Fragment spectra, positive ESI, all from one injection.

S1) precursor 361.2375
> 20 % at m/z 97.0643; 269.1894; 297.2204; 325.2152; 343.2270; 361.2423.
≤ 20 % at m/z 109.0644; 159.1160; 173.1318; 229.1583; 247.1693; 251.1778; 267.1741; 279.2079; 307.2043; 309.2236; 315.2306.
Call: Precursor loses 2 H2O to 325.2152, CH2O2 to 315.2306, 3 H2O to 307.2043, CH2O2 + H2O to 297.2204. Fragments with one fitting formula: 173.1318 C13H17+, 159.1160 C12H15+, 109.0644 C7H9O+, 97.0643 C6H9O+. Observed at 429 s.

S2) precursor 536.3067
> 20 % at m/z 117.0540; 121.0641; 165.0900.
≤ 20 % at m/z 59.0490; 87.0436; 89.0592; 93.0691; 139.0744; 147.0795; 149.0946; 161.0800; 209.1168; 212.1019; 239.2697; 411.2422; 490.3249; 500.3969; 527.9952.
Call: Tentatively COC(=O)COCCOCCOCCOCCOCCOCCOCCOCCOc1ccccc1 (C25H42O11, [M+NH4]+). Class: Phenol ethers. Observed at 430 s.
Annotated peaks: m/z 87.0436 C4H7O2+; m/z 89.0592 C4H9O2+; m/z 93.0691 C7H9+; m/z 117.0540 C5H9O3+; m/z 121.0641 C8H9O+; m/z 139.0744 C8H11O2+; m/z 147.0795 C10H11O+; m/z 161.0800 C7H13O4+; m/z 165.0900 C10H13O2+; m/z 209.1168 C12H17O3+
Chance of each structure for C25H42O11 [M+NH4]+: COC(=O)COCCOCCOCCOCCOCCOCCOCCOCCOc1ccccc1, p=0.56; O=C(O)CCOCCOCCOCCOCCOCCOCCOCCOCCOc1ccccc1, p=0.08; other, p=0.36

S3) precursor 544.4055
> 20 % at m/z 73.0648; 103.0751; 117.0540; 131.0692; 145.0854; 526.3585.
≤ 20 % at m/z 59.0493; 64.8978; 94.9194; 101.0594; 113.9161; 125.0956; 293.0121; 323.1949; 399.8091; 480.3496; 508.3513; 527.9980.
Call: Ion formula probably C26H58NO10+. A better scan would help confirm this. Observed at 434 s.
Annotated peaks: m/z 59.0493 C3H7O+; m/z 73.0648 C4H9O+; m/z 101.0594 C5H9O2+; m/z 103.0751 C5H11O2+; m/z 117.0540 C5H9O3+; m/z 125.0956 C8H13O+; m/z 131.0692 C6H11O3+; m/z 145.0854 C7H13O3+; m/z 480.3496 C24H50NO8+

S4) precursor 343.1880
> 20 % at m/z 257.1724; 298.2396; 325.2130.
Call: Ion formula probably C14H32O7P+. A better scan would help confirm this. Observed at 435 s.

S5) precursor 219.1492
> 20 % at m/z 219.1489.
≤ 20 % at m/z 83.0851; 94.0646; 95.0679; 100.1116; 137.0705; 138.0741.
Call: Likely 1-cyclohexyl-3-phenylurea, O=C(Nc1ccccc1)NC1CCCCC1 (C13H18N2O, [M+H]+). Class: Benzene and substituted derivatives. Observed at 436 s.
Annotated peaks: m/z 83.0851 C6H11+; m/z 94.0646 C6H8N+; m/z 100.1116 C6H14N+; m/z 137.0705 C7H9N2O+; m/z 219.1489 precursor
Chance of each structure for C13H18N2O [M+H]+: 1-cyclohexyl-3-phenylurea, O=C(Nc1ccccc1)NC1CCCCC1, p=0.76; other, p=0.24

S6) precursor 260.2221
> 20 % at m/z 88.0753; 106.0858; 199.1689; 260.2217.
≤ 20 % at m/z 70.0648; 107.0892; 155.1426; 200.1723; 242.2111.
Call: Likely N,N-bis(2-hydroxyethyl)decanamide, CCCCCCCCCC(=O)N(CCO)CCO (C14H29NO3, [M+H]+). Class: Fatty Acyls. Observed at 439 s.
Annotated peaks: m/z 88.0753 C4H10NO+; m/z 106.0858 C4H12NO2+ (piece *N(CCO)CCO); m/z 199.1689 C12H23O2+; m/z 242.2111 C14H28NO2+; m/z 260.2217 precursor
Chance of each structure for C14H29NO3 [M+H]+: N,N-bis(2-hydroxyethyl)decanamide, CCCCCCCCCC(=O)N(CCO)CCO, p=0.77; other, p=0.23

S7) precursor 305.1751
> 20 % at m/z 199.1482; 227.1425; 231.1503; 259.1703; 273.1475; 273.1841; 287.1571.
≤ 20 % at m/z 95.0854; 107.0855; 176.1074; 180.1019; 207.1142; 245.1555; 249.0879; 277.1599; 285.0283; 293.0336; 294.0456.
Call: Ion formula probably C18H25O4+. Observed at 442 s.

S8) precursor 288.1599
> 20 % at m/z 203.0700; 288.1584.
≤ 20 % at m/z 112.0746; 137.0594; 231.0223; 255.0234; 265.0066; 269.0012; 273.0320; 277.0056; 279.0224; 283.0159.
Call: The ion is C17H22NO3+. Class: Phenols. A better scan would help confirm this. Observed at 443 s.
Annotated peaks: m/z 112.0746 C6H10NO+; m/z 137.0594 C8H9O2+; m/z 203.0700 C12H11O3+; m/z 288.1584 precursor

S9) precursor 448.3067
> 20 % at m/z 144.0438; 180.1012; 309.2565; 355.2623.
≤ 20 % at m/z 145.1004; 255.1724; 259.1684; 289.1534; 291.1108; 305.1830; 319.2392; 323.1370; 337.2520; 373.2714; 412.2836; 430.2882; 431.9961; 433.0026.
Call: Ranked ion formulas (unconfirmed): C26H42NO5+ (score 0.74, explains 64%). Assuming C26H42NO5+: fragments: 412.2836 C26H38NO3+, 373.2714 C24H37O3+, 355.2623 C24H35O2+, 337.2520 C24H33O+, 309.2565 C23H33+, 259.1684 C17H23O2+, 180.1012 C10H14NO2+, 145.1004 C11H13+, 144.0438 C9H6NO+. Observed at 444 s.

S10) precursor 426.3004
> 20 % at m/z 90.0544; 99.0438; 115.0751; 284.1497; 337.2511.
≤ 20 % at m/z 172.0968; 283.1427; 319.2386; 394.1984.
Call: Fragments with one fitting formula: 115.0751 C6H11O2+, 99.0438 C5H7O2+, 90.0544 C3H8NO2+. Observed at 446 s.

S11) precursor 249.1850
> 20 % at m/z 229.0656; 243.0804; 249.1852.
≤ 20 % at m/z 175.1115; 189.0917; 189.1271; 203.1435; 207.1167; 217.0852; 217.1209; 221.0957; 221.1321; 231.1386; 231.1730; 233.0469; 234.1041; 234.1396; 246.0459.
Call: The ion is C16H25O2+. A better scan would help confirm this. Observed at 447 s.

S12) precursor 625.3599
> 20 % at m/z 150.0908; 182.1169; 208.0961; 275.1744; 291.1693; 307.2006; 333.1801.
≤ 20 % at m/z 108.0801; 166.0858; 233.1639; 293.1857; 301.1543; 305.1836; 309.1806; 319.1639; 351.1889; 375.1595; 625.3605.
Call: Ion formula probably C34H49N4O7+. Observed at 448 s.
Annotated peaks: m/z 150.0908 C9H12NO+; m/z 166.0858 C9H12NO2+; m/z 182.1169 C10H16NO2+; m/z 208.0961 C11H14NO3+; m/z 275.1744 C16H23N2O2+; m/z 291.1693 C16H23N2O3+; m/z 293.1857 C16H25N2O3+; m/z 301.1543 C17H21N2O3+; m/z 307.2006 C17H27N2O3+; m/z 333.1801 C18H25N2O4+; m/z 351.1889 C18H27N2O5+; m/z 625.3605 precursor

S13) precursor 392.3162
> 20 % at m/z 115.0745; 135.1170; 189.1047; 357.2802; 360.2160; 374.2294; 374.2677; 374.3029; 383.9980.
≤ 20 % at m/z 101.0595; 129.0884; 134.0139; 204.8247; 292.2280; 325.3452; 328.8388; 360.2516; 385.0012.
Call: Ion C24H42NO3+, likely [M+H]+ of C24H41NO3; structure open. Observed at 449 s.

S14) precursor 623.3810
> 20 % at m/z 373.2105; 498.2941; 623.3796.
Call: Ion formula probably C35H51N4O6+. Observed at 454 s.
Annotated peaks: m/z 373.2105 C21H29N2O4+; m/z 498.2941 C28H40N3O5+; m/z 623.3796 precursor

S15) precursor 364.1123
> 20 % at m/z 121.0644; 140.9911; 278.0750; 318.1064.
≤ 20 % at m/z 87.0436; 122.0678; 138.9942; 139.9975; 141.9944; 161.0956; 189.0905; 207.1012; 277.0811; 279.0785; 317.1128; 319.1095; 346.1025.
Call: Ion formula probably C19H21ClNO4+. The selected precursor is its M+2 isotope peak. Observed at 455 s.

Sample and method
Source given for the study: environmental samples
Mass spectrometer: LTQ Orbitrap Elite
Study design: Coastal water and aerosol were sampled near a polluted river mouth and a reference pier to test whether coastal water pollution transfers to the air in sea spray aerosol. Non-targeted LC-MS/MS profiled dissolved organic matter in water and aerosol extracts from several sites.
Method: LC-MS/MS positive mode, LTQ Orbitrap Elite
Material: seawater or river water
Latitude and longitude as deposited: 32.55 N, 117.08 W
Site: Tijuana River
Setting: river water (Tijuana River)
Extract: PPL solid-phase extraction
Data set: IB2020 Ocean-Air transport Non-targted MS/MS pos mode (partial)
